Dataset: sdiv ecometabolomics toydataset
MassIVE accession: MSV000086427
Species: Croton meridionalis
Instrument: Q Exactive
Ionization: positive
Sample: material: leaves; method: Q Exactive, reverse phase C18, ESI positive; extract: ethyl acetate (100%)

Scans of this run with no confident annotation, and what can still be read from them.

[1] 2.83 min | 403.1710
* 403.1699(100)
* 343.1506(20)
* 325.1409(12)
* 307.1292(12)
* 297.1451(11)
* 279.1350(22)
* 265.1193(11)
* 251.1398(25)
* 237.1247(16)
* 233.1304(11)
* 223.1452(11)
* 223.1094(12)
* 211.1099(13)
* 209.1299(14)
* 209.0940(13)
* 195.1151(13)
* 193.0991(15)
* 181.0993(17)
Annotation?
Mass differences fit C2H4O2 to 343.1506, C6H12O6 to 223.1094.

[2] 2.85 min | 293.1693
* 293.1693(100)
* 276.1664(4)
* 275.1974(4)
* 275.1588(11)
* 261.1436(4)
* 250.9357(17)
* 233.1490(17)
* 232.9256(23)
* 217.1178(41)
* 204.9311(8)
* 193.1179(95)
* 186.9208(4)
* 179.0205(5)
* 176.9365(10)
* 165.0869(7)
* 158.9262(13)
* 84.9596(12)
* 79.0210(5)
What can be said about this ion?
Mass differences fit H2O to 275.1588, C2H4O2 to 233.1490.

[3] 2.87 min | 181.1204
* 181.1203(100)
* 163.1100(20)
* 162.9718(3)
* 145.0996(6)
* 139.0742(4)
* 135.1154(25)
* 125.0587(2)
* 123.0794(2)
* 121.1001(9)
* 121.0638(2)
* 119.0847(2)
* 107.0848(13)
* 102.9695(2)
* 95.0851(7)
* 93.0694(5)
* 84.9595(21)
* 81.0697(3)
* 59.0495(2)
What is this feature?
Mass differences fit H2O to 163.1100, 2 H2O to 145.0996, CH2O2 to 135.1154, C2H4O2 to 121.1001. Low-mass fragments fit 95.0851 C7H11+, 93.0694 C7H9+, 81.0697 C6H9+, 59.0495 C3H7O+.

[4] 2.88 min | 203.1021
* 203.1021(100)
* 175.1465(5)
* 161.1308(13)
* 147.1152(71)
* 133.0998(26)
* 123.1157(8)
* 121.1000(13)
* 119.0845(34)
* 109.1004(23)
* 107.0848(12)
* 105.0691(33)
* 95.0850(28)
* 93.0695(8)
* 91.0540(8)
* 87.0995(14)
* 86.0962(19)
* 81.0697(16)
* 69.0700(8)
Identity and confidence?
Low-mass fragments fit 93.0695 C7H9+, 91.0540 C7H7+, 86.0962 C5H12N+, 81.0697 C6H9+, 69.0700 C5H9+. Possible markers: 86.0962 (leucine or isoleucine immonium).

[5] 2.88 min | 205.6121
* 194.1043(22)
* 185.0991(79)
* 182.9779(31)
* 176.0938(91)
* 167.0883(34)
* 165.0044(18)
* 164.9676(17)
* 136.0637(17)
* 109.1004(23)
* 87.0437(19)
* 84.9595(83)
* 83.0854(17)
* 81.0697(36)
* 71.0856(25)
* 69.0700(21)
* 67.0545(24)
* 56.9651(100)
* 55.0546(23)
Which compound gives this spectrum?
No annotation.

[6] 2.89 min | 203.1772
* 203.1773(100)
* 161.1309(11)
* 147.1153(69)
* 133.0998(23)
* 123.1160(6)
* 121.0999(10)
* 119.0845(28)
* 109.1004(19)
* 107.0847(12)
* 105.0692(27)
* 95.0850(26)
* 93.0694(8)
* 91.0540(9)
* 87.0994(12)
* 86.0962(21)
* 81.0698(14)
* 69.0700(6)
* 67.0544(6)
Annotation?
Mass differences fit C3H6 to 161.1309, C4H8 to 147.1153. Low-mass fragments fit 95.0850 C7H11+, 93.0694 C7H9+, 91.0540 C7H7+, 81.0698 C6H9+, 69.0700 C5H9+, 67.0544 C5H7+.

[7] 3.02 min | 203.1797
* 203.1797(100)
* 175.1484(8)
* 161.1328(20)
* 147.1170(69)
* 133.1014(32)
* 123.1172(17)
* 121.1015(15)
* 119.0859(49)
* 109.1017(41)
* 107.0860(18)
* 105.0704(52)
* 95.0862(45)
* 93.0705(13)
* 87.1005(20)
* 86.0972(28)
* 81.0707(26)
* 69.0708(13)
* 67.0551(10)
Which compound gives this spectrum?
Mass differences fit C2H4 to 175.1484, C3H6 to 161.1328, C4H8 to 147.1170. Low-mass fragments fit 161.1328 C12H17+, 147.1170 C11H15+, 133.1014 C10H13+, 119.0859 C9H11+, 109.1017 C8H13+, 105.0704 C8H9+, 95.0862 C7H11+, 81.0707 C6H9+.

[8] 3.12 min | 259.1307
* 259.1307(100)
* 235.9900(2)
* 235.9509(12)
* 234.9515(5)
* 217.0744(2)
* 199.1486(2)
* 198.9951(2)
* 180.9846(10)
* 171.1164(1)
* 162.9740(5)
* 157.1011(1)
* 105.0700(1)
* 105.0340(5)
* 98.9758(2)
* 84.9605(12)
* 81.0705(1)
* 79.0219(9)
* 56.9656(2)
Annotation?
Ion formula C14H20NaO3+; adduct and structure open. This ion alone may not settle the call.

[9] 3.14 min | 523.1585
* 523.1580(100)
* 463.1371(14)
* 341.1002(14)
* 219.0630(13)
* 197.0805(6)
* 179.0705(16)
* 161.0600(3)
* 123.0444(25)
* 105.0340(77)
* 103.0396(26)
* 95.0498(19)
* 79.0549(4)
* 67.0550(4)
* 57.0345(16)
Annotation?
Mass differences fit C2H4O2 to 463.1371. Peaks explained: 179.0705 C10H11O3+, 123.0444 C7H7O2+, 105.0340 C7H5O+, 103.0396 C4H7O3+, 95.0498 C6H7O+, 57.0345 C3H5O+. Tentative composition C26H28NaO10+.

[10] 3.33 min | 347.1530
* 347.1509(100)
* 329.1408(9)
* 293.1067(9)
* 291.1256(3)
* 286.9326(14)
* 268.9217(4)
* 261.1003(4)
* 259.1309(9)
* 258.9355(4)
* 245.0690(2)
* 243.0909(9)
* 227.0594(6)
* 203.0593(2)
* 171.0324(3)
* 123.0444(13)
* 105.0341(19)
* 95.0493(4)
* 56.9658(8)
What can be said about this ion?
No confident match or formula.

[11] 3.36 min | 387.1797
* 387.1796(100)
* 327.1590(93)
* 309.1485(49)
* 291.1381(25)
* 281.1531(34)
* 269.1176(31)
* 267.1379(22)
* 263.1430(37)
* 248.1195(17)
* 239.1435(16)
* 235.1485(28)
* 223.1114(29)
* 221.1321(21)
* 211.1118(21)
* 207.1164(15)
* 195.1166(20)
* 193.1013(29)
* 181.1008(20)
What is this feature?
Mass differences fit C2H4O2 to 327.1590, C6H12O6 to 207.1164. Peaks explained: 327.1590 C20H23O4+, 309.1485 C20H21O3+, 269.1176 C17H17O3+, 263.1430 C19H19O+. C22H27O6+; most likely C22H26O6 as [M+H]+. No structure assigned.
Candidates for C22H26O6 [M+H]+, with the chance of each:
0.21 C=C1CCC2(C)C3=C(C(=O)C4(CC4C)C(O)C3=O)C(OC(C)=O)C(O)C2C1=C
0.79 none of these

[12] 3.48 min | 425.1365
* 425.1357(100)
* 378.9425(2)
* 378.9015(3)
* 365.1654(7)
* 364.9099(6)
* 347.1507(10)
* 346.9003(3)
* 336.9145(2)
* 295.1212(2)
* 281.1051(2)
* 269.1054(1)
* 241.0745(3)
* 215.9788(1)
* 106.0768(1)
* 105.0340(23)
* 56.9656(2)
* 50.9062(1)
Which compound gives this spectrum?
C22H26KO6+; most likely C22H26O6 as [M+K]+. No structure assigned. This ion alone may not settle the call.

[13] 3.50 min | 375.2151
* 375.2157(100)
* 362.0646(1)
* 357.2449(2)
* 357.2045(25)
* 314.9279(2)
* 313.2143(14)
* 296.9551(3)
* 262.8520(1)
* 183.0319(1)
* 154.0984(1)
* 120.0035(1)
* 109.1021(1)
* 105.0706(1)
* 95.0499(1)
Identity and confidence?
Mass differences fit H2O to 357.2045. Fragments: 357.2045 C20H30NaO4+, 313.2143 C19H30NaO2+, 109.1021 C8H13+, 105.0706 C8H9+, 95.0499 C6H7O+. C20H32NaO5+; most likely C20H32O5 as [M+Na]+. No structure assigned.
Candidates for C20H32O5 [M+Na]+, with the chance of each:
0.09 PGI2, CCCCCC(O)C=CC1C(O)CC2OC(=CCCCC(=O)O)CC21
0.08 Prostaglandin E2, CCCCCC(O)C=CC1C(O)CC(=O)C1CC=CCCCC(=O)O
0.04 PGD2 (LMFA03010004), CCCCCC(O)C=CC1C(=O)CC(O)C1CC=CCCCC(=O)O
0.79 none of these

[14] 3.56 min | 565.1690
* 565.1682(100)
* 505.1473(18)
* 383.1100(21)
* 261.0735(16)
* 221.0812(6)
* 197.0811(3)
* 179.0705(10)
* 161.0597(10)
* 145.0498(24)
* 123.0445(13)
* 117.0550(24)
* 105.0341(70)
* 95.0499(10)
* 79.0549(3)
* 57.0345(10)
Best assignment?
Mass differences fit C2H4O2 to 505.1473. Low-mass fragments fit 117.0550 C5H9O3+, 95.0499 C6H7O+, 57.0345 C3H5O+. Tentative formulas, best first: C23H34O14P+, score 0.34; C28H30NaO11+, score 0.11.

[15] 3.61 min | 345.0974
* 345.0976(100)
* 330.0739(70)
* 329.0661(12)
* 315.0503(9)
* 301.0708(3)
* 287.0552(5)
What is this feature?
Assigned ions: 329.0661 C17H13O7+, 315.0503 C16H11O7+, 301.0708 C16H13O6+, 287.0552 C15H11O6+. Tentatively Pachypodol, COc1cc(O)c2c(=O)c(OC)c(-c3ccc(O)c(OC)c3)oc2c1 (C18H16O7, [M+H]+). Likely class: Flavonoids.
Candidates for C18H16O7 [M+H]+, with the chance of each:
0.51 Pachypodol, COc1cc(O)c2c(=O)c(OC)c(-c3ccc(O)c(OC)c3)oc2c1
0.11 Ayanin, COc1cc(O)c2c(=O)c(OC)c(-c3ccc(OC)c(O)c3)oc2c1
0.38 none of these

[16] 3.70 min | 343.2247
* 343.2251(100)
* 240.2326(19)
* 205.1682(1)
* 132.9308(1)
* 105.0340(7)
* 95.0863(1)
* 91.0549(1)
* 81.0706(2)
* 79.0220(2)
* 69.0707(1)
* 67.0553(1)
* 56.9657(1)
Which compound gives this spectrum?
Low-mass fragments fit 95.0863 C7H11+, 91.0549 C7H7+, 81.0706 C6H9+, 69.0707 C5H9+, 67.0553 C5H7+. Tentative formulas, best first: C17H31N2O5+, score 0.08.

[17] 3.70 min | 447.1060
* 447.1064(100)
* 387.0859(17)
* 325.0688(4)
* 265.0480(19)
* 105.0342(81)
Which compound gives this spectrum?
Mass differences fit C2H4O2 to 387.0859. Assigned ions: 325.0688 C16H14NaO6+, 265.0480 C14H10NaO4+, 105.0342 C7H5O+. Tentative composition C23H20NaO8+.
Candidates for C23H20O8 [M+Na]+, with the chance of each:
0.10 2-O-Acetylzeylenone, CC(=O)OC1C(OC(=O)c2ccccc2)C=CC(=O)C1(O)COC(=O)c1ccccc1
0.04 CC(=O)OC1C(OC(=O)c2ccccc2)C2OC2C2OC12COC(=O)c1ccccc1
0.03 CC(=O)OC1C(COC(=O)c2ccccc2)=CC(=O)C(OC(=O)c2ccccc2)C1O (in silico)
0.83 none of these

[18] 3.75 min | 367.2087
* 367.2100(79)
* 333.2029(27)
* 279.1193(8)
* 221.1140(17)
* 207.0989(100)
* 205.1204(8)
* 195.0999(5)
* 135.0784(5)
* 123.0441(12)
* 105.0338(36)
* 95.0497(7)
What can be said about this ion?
Tentative composition C18H32NaO6+.
Candidates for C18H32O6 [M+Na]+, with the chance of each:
0.14 CCCCCC(OO)C1CC(C=CCCCCCCC(=O)O)OO1 (in silico)
0.86 none of these

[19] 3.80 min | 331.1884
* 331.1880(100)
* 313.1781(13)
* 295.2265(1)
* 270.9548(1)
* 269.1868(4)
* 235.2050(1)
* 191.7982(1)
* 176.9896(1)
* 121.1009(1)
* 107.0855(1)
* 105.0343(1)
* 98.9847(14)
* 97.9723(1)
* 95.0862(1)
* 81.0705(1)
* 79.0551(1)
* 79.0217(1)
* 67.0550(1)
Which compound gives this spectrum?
Mass differences fit H2O to 313.1781. Assigned ions: 313.1781 C18H26NaO3+, 105.0343 C7H5O+, 95.0862 C7H11+, 81.0705 C6H9+. Tentative composition C18H28NaO4+.

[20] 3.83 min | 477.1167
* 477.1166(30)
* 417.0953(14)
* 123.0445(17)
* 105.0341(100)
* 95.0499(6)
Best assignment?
Mass differences fit C2H4O2 to 417.0953. Low-mass fragments fit 123.0445 C7H7O2+, 95.0499 C6H7O+. Tentative formulas, best first: C19H26O12P+, score 0.35; C24H22NaO9+, score 0.23.

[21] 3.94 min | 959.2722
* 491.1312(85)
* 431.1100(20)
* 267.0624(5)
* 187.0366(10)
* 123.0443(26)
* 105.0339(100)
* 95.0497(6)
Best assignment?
C50H48NaO18+; most likely C25H24O9 as [2M+Na]+. No structure assigned. Likely class: Carboxylic acids and derivatives. This ion alone may not settle the call.

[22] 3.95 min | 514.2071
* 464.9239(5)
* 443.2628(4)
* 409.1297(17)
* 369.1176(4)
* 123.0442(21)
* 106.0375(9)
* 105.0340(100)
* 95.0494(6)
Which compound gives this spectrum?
Tentative formulas, best first: C27H32NO9+, score 0.73. Assuming C27H32NO9+: fragment formulas: 409.1297 C23H21O7+, 123.0442 C7H7O2+, 105.0340 C7H5O+, 95.0494 C6H7O+.

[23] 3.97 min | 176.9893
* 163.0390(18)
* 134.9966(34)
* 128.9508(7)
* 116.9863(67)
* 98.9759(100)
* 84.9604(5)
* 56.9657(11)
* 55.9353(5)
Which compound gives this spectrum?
Reads as inorganic or metal-containing ion.

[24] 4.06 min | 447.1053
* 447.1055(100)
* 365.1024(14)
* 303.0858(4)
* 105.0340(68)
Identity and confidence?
Tentative composition C23H20NaO8+.
Candidates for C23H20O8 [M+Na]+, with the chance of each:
0.05 2-O-Acetylzeylenone, CC(=O)OC1C(OC(=O)c2ccccc2)C=CC(=O)C1(O)COC(=O)c1ccccc1
0.04 CC(=O)OC1C(COC(=O)c2ccccc2)=CC(=O)C(O)C1OC(=O)c1ccccc1 (in silico)
0.03 CC(=O)OC1C(OC(=O)c2ccccc2)C2OC2C2OC12COC(=O)c1ccccc1
0.88 none of these

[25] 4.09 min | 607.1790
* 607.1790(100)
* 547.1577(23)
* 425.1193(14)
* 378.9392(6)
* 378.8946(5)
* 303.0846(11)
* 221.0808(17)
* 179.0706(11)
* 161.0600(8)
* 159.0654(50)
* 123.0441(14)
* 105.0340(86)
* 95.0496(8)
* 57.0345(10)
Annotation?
Mass differences fit C2H4O2 to 547.1577. Fragments: 547.1577 C28H28NaO10+, 303.0846 C14H16NaO6+, 221.0808 C12H13O4+, 159.0654 C7H11O4+, 123.0441 C7H7O2+, 105.0340 C7H5O+. Tentative composition C30H32NaO12+.
Candidates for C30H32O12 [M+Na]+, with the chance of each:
0.10 benzoylpaeoniflorin, CC12CC3(O)OC(O1)C1(COC(=O)c4ccccc4)C3CC21OC1OC(COC(=O)c2ccccc2)C(O)C(O)C1O
0.05 2'-O-Benzoylpaeoniflorin, CC12CC3(O)OC(O1)C1(COC(=O)c4ccccc4)C3CC21OC1OC(CO)C(O)C(O)C1OC(=O)c1ccccc1
0.85 none of these
